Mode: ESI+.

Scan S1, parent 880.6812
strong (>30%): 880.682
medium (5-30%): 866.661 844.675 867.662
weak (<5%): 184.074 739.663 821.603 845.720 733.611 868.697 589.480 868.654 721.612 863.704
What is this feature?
Precursor loses C3H9N to 821.603, C2H8NO4P to 739.663. RT = 8.7 min

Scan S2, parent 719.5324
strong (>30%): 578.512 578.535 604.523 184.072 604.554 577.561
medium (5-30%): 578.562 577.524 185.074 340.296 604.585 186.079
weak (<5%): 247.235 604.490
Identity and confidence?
Precursor loses C2H8NO4P to 578.512. Best ion formula, uncertain: C38H76N2O8P+. Estimated probability 0.52. RT = 7.7 min

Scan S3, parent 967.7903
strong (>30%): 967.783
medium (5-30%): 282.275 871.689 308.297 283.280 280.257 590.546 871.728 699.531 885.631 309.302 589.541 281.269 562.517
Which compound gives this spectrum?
Best ion formula, uncertain: C57H109NO8P+. What was isolated is the M+1 isotope of that ion. RT = 8.7 min

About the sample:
Sample: run type: pooled QC
Project: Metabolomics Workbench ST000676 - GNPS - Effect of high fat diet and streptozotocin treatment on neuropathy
